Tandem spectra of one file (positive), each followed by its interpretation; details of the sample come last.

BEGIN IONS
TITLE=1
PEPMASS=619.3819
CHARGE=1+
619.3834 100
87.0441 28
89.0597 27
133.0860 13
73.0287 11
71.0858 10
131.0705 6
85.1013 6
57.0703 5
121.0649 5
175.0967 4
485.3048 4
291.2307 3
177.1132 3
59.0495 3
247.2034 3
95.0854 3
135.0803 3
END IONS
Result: Fragments with one fitting formula: 131.0705 C6H11O3+, 121.0649 C8H9O+, 95.0854 C7H11+, 89.0597 C4H9O2+, 87.0441 C4H7O2+, 85.1013 C6H13+, 73.0287 C3H5O2+, 71.0858 C5H11+, 59.0495 C3H7O+, 57.0703 C4H9+. Often a marker: 89.0597 (polyethylene glycol unit); isomers are possible. Ranked ion formulas (unconfirmed): C35H55O9+ 0.49; C33H56NaO9+ 0.11. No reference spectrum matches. RT = 7.3 min

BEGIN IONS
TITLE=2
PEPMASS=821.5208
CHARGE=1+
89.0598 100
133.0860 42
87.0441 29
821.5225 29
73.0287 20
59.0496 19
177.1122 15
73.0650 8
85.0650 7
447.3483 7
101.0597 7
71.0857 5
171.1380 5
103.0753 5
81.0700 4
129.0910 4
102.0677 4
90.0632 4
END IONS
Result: Tentatively CCCCCCCC(=O)OCCOCCOCCOCCOCCOCCOCCOCCOCCOCCOCCOCCOC(=O)CCCCCCC or a related isomer (C40H78O15, [M+Na]+). This ion alone may not settle the call. (p = 0.52). RT = 7.3 min.
Peak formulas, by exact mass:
- 821.5225 C40H78NaO15+ (precursor)
- 447.3483 C28H47O4+
- 171.1380 C10H19O2+
- 129.0910 C7H13O2+
- 103.0753 C5H11O2+
- 101.0597 C5H9O2+
- 89.0598 C4H9O2+
- 87.0441 C4H7O2+
- 85.0650 C5H9O+
- 81.0700 C6H9+
- 73.0650 C4H9O+
- 73.0287 C3H5O2+
- 71.0857 C5H11+
- 59.0496 C3H7O+

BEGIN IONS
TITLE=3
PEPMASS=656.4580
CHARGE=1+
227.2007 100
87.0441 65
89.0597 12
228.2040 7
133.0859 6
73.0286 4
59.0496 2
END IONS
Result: Likely CCCCCCCCCCCC(=O)OCCOCCOCCOCCOCCOCCOCCOCCOCCOC(C)=O or a close isomer (C32H62O12, [M+NH4]+). Class: Fatty Acyls. (p = 0.71). RT = 7.1 min.
Peak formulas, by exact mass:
- 227.2007 C14H27O2+
- 89.0597 C4H9O2+
- 87.0441 C4H7O2+
Chance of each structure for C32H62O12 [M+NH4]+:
- CCCCCCCCCCCC(=O)OCCOCCOCCOCCOCCOCCOCCOCCOCCOC(C)=O, p=0.71
- other, p=0.29

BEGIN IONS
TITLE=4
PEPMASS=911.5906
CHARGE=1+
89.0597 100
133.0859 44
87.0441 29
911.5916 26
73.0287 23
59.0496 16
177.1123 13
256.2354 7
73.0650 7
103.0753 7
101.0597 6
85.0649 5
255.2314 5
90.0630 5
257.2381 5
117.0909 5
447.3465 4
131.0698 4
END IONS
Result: Likely CCCCCCCCCCCCCC(=O)OCCOCCOCCOCCOCCOCCOCCOCCOCCOCCOCCOCCOCCOCCOCCO or a close isomer (C44H88O17, [M+Na]+). Class: Fatty Acyls. This ion alone may not settle the call. (p = 0.73). RT = 7.1 min.
Peak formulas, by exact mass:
- 911.5916 C44H88NaO17+ (precursor)
- 255.2314 C16H31O2+
- 117.0909 C6H13O2+
- 103.0753 C5H11O2+
- 101.0597 C5H9O2+
- 89.0597 C4H9O2+
- 87.0441 C4H7O2+
- 85.0649 C5H9O+
- 73.0650 C4H9O+
- 73.0287 C3H5O2+
- 59.0496 C3H7O+

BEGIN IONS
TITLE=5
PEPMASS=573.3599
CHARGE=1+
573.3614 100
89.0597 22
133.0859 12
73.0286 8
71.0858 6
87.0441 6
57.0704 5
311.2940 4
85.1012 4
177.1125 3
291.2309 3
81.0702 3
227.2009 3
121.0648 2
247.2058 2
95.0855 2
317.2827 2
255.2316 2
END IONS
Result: Likely formula C28H54O10 ([M+Na]+, ion C28H54NaO10+). (p = 0.83). RT = 7.2 min.
Peak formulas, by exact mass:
- 573.3614 C28H54NaO10+ (precursor)
- 317.2827 C20H38NaO+
- 311.2940 C20H39O2+
- 255.2316 C16H31O2+
- 247.2058 C17H27O+
- 227.2009 C14H27O2+
- 121.0648 C8H9O+
- 95.0855 C7H11+
- 89.0597 C4H9O2+
- 87.0441 C4H7O2+
- 85.1012 C6H13+
- 81.0702 C6H9+
- 73.0286 C3H5O2+
- 71.0858 C5H11+
- 57.0704 C4H9+

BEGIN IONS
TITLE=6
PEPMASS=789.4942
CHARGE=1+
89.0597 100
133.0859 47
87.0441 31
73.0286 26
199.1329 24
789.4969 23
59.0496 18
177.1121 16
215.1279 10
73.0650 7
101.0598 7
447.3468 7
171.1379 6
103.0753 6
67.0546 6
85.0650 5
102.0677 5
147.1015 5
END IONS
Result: Likely formula C39H74O14 ([M+Na]+, ion C39H74NaO14+). This ion alone may not settle the call. (p = 0.82). RT = 7.3 min.
Peak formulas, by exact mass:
- 789.4969 C39H74NaO14+ (precursor)
- 447.3468 C26H48NaO4+
- 215.1279 C11H19O4+
- 199.1329 C11H19O3+
- 171.1379 C10H19O2+
- 147.1015 C7H15O3+
- 103.0753 C5H11O2+
- 101.0598 C5H9O2+
- 89.0597 C4H9O2+
- 87.0441 C4H7O2+
- 85.0650 C5H9O+
- 73.0650 C4H9O+
- 73.0286 C3H5O2+
- 67.0546 C5H7+
- 59.0496 C3H7O+

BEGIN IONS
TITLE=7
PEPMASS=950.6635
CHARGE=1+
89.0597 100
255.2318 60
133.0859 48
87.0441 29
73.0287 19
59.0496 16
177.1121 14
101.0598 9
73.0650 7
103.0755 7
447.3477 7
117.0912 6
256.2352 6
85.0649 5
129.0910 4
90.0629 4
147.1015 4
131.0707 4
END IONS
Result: Likely CCCCCCCCCCCCCC(=O)OCCOCCOCCOCCOCCOCCOCCOCCOCCOCCOCCOCCOCCOCCOCCOCCO or a close isomer (C46H92O18, [M+NH4]+). Class: Fatty Acyls. (p = 0.71). RT = 7.2 min.
Peak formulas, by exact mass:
- 447.3477 C28H47O4+
- 255.2318 C16H31O2+
- 129.0910 C7H13O2+
- 117.0912 C6H13O2+
- 103.0755 C5H11O2+
- 101.0598 C5H9O2+
- 89.0597 C4H9O2+
- 87.0441 C4H7O2+
- 85.0649 C5H9O+
- 73.0650 C4H9O+
- 73.0287 C3H5O2+
- 59.0496 C3H7O+
Chance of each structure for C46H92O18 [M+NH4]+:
- CCCCCCCCCCCCCC(=O)OCCOCCOCCOCCOCCOCCOCCOCCOCCOCCOCCOCCOCCOCCOCCOCCO, p=0.71
- other, p=0.29

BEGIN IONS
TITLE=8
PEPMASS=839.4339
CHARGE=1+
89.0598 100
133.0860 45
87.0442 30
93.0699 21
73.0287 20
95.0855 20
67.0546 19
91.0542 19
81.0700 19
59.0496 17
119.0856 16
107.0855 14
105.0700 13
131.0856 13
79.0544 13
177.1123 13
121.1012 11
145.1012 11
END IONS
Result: Fragments with one fitting formula: 145.1012 C11H13+, 131.0856 C10H11+, 121.1012 C9H13+, 119.0856 C9H11+, 107.0855 C8H11+, 105.0700 C8H9+, 95.0855 C7H11+, 93.0699 C7H9+, 91.0542 C7H7+, 89.0598 C4H9O2+, 87.0442 C4H7O2+, 81.0700 C6H9+, 79.0544 C6H7+, 73.0287 C3H5O2+, 67.0546 C5H7+, 59.0496 C3H7O+. Often a marker: 91.0542 (benzyl or tropylium), 89.0598 (polyethylene glycol unit); isomers are possible. Formula: undetermined. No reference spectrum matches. RT = 7.3 min

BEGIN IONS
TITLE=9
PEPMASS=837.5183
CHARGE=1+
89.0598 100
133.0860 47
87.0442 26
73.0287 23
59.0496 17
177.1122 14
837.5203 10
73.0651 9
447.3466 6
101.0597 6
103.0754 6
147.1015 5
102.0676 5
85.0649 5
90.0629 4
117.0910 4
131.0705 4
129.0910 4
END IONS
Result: Likely formula C40H78O16 ([M+Na]+, ion C40H78NaO16+). This ion alone may not settle the call. (p = 0.85). RT = 7.2 min.
Peak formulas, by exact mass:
- 837.5203 C40H78NaO16+ (precursor)
- 147.1015 C7H15O3+
- 117.0910 C6H13O2+
- 103.0754 C5H11O2+
- 101.0597 C5H9O2+
- 89.0598 C4H9O2+
- 87.0442 C4H7O2+
- 85.0649 C5H9O+
- 73.0651 C4H9O+
- 73.0287 C3H5O2+
- 59.0496 C3H7O+

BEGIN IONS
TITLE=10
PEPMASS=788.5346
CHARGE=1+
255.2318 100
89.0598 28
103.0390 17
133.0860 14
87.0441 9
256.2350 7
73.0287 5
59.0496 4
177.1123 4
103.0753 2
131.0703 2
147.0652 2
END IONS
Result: Likely formula C38H74O15 ([M+NH4]+, ion C38H78NO15+). (p = 0.89). RT = 7.2 min.
Peak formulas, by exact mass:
- 255.2318 C16H31O2+
- 103.0390 C4H7O3+
- 89.0598 C4H9O2+
- 87.0441 C4H7O2+
- 73.0287 C3H5O2+
- 59.0496 C3H7O+
Chance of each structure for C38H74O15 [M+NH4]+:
- CCCCCCCCCCCCCC(=O)OCCOCCOCCOCCOCCOCCOCCOCCOCCOCCOCCOCC(=O)O (in silico), p=0.19
- other, p=0.81

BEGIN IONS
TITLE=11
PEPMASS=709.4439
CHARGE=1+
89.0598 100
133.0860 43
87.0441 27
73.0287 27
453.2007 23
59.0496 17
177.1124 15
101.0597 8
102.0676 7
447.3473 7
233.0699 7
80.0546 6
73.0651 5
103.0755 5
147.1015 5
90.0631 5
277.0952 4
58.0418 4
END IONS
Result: Fragments with one fitting formula: 103.0755 C5H11O2+, 101.0597 C5H9O2+, 89.0598 C4H9O2+, 87.0441 C4H7O2+, 73.0651 C4H9O+, 73.0287 C3H5O2+, 59.0496 C3H7O+. Often a marker: 89.0598 (polyethylene glycol unit); isomers are possible. Formula: undetermined. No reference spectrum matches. RT = 7.2 min

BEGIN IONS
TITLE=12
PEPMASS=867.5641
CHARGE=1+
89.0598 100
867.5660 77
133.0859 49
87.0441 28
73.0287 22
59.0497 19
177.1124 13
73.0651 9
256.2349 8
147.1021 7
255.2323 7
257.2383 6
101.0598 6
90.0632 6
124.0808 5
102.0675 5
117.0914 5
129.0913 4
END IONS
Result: Tentatively CCCCCCCCCCCCCC(=O)OCCOCCOCCOCCOCCOCCOCCOCCOCCOCCOCCOCCOCCOCCO or a related isomer (C42H84O16, [M+Na]+). This ion alone may not settle the call. (p = 0.56). RT = 7.2 min.
Peak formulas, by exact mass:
- 867.5660 C42H84NaO16+ (precursor)
- 255.2323 C16H31O2+
- 147.1021 C7H15O3+
- 129.0913 C7H13O2+
- 117.0914 C6H13O2+
- 101.0598 C5H9O2+
- 89.0598 C4H9O2+
- 87.0441 C4H7O2+
- 73.0651 C4H9O+
- 73.0287 C3H5O2+
- 59.0497 C3H7O+

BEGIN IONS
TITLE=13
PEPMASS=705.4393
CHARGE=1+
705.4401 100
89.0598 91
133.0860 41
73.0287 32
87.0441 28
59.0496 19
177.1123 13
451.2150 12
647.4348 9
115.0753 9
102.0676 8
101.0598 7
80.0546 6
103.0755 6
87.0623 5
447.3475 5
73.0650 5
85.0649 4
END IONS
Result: Best ion formula, uncertain: C34H66NaO13+. A better scan would help confirm this. (p = 0.78). RT = 7.2 min.
Peak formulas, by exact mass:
- 705.4401 C34H66NaO13+ (precursor)
- 115.0753 C6H11O2+
- 103.0755 C5H11O2+
- 101.0598 C5H9O2+
- 89.0598 C4H9O2+
- 87.0441 C4H7O2+
- 85.0649 C5H9O+
- 73.0650 C4H9O+
- 73.0287 C3H5O2+
- 59.0496 C3H7O+
Chance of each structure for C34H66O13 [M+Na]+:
- CCCCCCCCCCCCCC(=O)OCCOCCOCCOCCOCCOCCOCCOCCOCCOCC(=O)O (in silico), p=0.07
- CCCCCCCCCCCC(=O)OCCOCCOCCOCCOCCOCCOCCOCCOCCOCCOC(C)=O, p=0.03
- other, p=0.90

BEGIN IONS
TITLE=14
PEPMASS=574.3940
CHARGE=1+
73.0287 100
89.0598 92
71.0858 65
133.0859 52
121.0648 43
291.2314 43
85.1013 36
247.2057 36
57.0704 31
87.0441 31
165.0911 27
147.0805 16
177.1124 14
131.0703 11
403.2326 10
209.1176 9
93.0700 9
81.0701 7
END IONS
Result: Tentatively CCCCCCCCCc1ccc(OCCOCCOCCOCCOCCOCCOCCC(=O)O)cc1 or a related isomer (C30H52O9, [M+NH4]+). (p = 0.52). RT = 7.2 min.
Peak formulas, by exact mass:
- 403.2326 C20H35O8+ (C10H21NO lost)
- 291.2314 C19H31O2+
- 247.2057 C17H27O+
- 209.1176 C12H17O3+
- 165.0911 C10H13O2+
- 147.0805 C10H11O+
- 131.0703 C6H11O3+
- 121.0648 C8H9O+
- 93.0700 C7H9+
- 89.0598 C4H9O2+
- 87.0441 C4H7O2+
- 85.1013 C6H13+
- 81.0701 C6H9+
- 73.0287 C3H5O2+
- 71.0858 C5H11+
- 57.0704 C4H9+
Chance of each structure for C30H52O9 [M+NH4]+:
- CCCCCCCCCc1ccc(OCCOCCOCCOCCOCCOCCOCCC(=O)O)cc1, p=0.21
- CCCCCCCCCc1ccc(OCCOCCOCCOCCOCCOCCOCCOC=O)cc1 (in silico), p=0.05
- other, p=0.74

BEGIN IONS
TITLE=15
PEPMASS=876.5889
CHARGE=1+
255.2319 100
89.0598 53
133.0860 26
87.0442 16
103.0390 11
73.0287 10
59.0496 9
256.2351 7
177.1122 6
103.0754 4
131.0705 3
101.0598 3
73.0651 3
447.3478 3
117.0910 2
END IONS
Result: Fragments with one fitting formula: 103.0390 C4H7O3+, 89.0598 C4H9O2+, 87.0442 C4H7O2+, 73.0287 C3H5O2+, 59.0496 C3H7O+. Often a marker: 89.0598 (polyethylene glycol unit); isomers are possible. Formula: undetermined. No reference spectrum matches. RT = 7.2 min

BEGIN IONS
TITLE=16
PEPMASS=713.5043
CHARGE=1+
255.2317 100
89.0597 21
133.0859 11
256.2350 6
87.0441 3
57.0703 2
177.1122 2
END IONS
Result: Likely CCCCCCCCCCCCCC(=O)OCCOCCOCCOCCOCCOCCOCCOCCOCCOCCOCCO or a close isomer (C36H72O13, [M+H]+). (p = 0.72). RT = 7.2 min.
Peak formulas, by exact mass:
- 255.2317 C16H31O2+
- 89.0597 C4H9O2+
Chance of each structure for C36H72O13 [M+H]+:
- CCCCCCCCCCCCCC(=O)OCCOCCOCCOCCOCCOCCOCCOCCOCCOCCOCCO, p=0.72
- other, p=0.28

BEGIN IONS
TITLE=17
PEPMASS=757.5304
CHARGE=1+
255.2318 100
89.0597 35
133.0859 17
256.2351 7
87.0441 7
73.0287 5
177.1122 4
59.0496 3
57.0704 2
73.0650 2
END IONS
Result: Likely CCCCCCCCCCCCCC(=O)OCCOCCOCCOCCOCCOCCOCCOCCOCCOCCOCCOCCO or a close isomer (C38H76O14, [M+H]+). (p = 0.72). RT = 7.2 min.
Peak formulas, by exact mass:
- 255.2318 C16H31O2+
- 89.0597 C4H9O2+
- 87.0441 C4H7O2+
- 73.0287 C3H5O2+
Chance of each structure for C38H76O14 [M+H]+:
- CCCCCCCCCCCCCC(=O)OCCOCCOCCOCCOCCOCCOCCOCCOCCOCCOCCOCCO, p=0.72
- other, p=0.28

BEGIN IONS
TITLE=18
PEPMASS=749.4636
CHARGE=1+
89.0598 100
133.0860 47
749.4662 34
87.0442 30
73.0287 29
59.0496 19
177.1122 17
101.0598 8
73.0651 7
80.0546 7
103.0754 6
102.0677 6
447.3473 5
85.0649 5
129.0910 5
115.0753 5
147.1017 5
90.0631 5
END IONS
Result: Likely formula C36H70O14 ([M+Na]+, ion C36H70NaO14+). This ion alone may not settle the call. (p = 0.75). RT = 7.2 min.
Peak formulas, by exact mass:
- 749.4662 C36H70NaO14+ (precursor)
- 147.1017 C7H15O3+
- 129.0910 C7H13O2+
- 115.0753 C6H11O2+
- 103.0754 C5H11O2+
- 101.0598 C5H9O2+
- 89.0598 C4H9O2+
- 87.0442 C4H7O2+
- 85.0649 C5H9O+
- 73.0651 C4H9O+
- 73.0287 C3H5O2+
- 59.0496 C3H7O+

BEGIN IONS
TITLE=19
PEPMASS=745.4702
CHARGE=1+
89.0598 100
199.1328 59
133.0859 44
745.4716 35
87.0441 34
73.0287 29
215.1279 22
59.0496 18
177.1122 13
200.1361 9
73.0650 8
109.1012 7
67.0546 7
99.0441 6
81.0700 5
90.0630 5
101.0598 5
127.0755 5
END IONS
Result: Likely formula C37H70O13 ([M+Na]+, ion C37H70NaO13+). This ion alone may not settle the call. (p = 0.83). RT = 7.4 min.
Peak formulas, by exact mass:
- 745.4716 C37H70NaO13+ (precursor)
- 215.1279 C11H19O4+
- 199.1328 C11H19O3+
- 127.0755 C7H11O2+
- 109.1012 C8H13+
- 101.0598 C5H9O2+
- 99.0441 C5H7O2+
- 89.0598 C4H9O2+
- 87.0441 C4H7O2+
- 81.0700 C6H9+
- 73.0650 C4H9O+
- 73.0287 C3H5O2+
- 67.0546 C5H7+
- 59.0496 C3H7O+

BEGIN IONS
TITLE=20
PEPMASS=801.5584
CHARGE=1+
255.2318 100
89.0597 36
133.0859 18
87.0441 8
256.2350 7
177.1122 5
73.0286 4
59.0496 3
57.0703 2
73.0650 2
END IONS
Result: Likely CCCCCCCCCCCCCC(=O)OCCOCCOCCOCCOCCOCCOCCOCCOCCOCCOCCOCCOCCO or a close isomer (C40H80O15, [M+H]+). (p = 0.75). RT = 7.2 min.
Peak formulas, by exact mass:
- 255.2318 C16H31O2+
- 89.0597 C4H9O2+
- 87.0441 C4H7O2+
- 73.0286 C3H5O2+
Chance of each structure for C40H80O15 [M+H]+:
- CCCCCCCCCCCCCC(=O)OCCOCCOCCOCCOCCOCCOCCOCCOCCOCCOCCOCCOCCO, p=0.75
- other, p=0.25

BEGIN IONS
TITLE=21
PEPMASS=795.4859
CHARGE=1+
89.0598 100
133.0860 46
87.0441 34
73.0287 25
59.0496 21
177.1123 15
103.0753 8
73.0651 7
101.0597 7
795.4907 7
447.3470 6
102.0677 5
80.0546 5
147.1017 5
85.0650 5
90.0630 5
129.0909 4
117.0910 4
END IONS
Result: Tentatively CCCCCCCCCCCCCC(=O)OCCOCCOCCOCCOCCOCCOCCOCCOCCOCCOCCOCCO or a related isomer (C38H76O14, [M+K]+). This ion alone may not settle the call. (p = 0.60). RT = 7.2 min.
Peak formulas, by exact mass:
- 795.4907 C38H76KO14+ (precursor)
- 147.1017 C7H15O3+
- 129.0909 C7H13O2+
- 117.0910 C6H13O2+
- 103.0753 C5H11O2+
- 101.0597 C5H9O2+
- 89.0598 C4H9O2+
- 87.0441 C4H7O2+
- 85.0650 C5H9O+
- 73.0651 C4H9O+
- 73.0287 C3H5O2+
- 59.0496 C3H7O+

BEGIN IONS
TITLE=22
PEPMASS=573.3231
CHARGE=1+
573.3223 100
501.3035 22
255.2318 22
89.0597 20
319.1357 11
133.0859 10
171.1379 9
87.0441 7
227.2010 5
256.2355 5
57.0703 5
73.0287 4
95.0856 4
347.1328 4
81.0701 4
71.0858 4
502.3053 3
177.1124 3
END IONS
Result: Fragments with one fitting formula: 95.0856 C7H11+, 89.0597 C4H9O2+, 87.0441 C4H7O2+, 81.0701 C6H9+, 73.0287 C3H5O2+, 71.0858 C5H11+, 57.0703 C4H9+. Often a marker: 89.0597 (polyethylene glycol unit); isomers are possible. Ranked ion formulas (unconfirmed): C27H50NaO11+ 0.17. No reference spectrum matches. RT = 7.1 min

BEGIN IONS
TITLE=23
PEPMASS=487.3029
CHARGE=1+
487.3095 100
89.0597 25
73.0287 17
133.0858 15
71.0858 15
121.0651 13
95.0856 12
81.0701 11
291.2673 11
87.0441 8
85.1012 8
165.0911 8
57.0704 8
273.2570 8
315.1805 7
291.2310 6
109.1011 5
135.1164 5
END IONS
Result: Fragments with one fitting formula: 135.1164 C10H15+, 121.0651 C8H9O+, 109.1011 C8H13+, 95.0856 C7H11+, 89.0597 C4H9O2+, 87.0441 C4H7O2+, 85.1012 C6H13+, 81.0701 C6H9+, 73.0287 C3H5O2+, 71.0858 C5H11+, 57.0704 C4H9+. Often a marker: 89.0597 (polyethylene glycol unit); isomers are possible. Ranked ion formulas (unconfirmed): C29H43O6+ 0.24. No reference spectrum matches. RT = 7.4 min

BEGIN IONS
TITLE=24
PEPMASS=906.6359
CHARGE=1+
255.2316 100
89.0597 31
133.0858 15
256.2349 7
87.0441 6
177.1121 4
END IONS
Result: Likely CCCCCCCCCCCCCC(=O)OCCOCCOCCOCCOCCOCCOCCOCCOCCOCCOCCOCCOCCOCCOCCO or a close isomer (C44H88O17, [M+NH4]+). Class: Fatty Acyls. (p = 0.77). RT = 7.1 min.
Peak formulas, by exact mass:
- 255.2316 C16H31O2+
- 89.0597 C4H9O2+
- 87.0441 C4H7O2+
Chance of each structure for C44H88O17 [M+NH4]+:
- CCCCCCCCCCCCCC(=O)OCCOCCOCCOCCOCCOCCOCCOCCOCCOCCOCCOCCOCCOCCOCCO, p=0.77
- other, p=0.23

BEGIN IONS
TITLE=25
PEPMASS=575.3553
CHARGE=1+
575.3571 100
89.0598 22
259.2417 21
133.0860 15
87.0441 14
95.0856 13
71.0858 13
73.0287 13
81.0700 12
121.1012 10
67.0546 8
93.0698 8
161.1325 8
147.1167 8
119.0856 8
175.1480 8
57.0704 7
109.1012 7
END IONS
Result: Fragments with one fitting formula: 161.1325 C12H17+, 147.1167 C11H15+, 121.1012 C9H13+, 119.0856 C9H11+, 109.1012 C8H13+, 95.0856 C7H11+, 93.0698 C7H9+, 89.0598 C4H9O2+, 87.0441 C4H7O2+, 81.0700 C6H9+, 73.0287 C3H5O2+, 71.0858 C5H11+, 67.0546 C5H7+, 57.0704 C4H9+. Often a marker: 89.0598 (polyethylene glycol unit); isomers are possible. Ranked ion formulas (unconfirmed): C33H51O8+ 0.38. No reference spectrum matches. RT = 7.3 min

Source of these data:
Organism or sample type: Homo sapiens
MS platform: Q Exactive
Study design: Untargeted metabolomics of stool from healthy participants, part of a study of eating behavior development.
Clinical group: healthy
Material: stool
Method: C18 RP-UHPLC, Q Exactive, positive mode
Extract: ethanol-water (9:1)
Study: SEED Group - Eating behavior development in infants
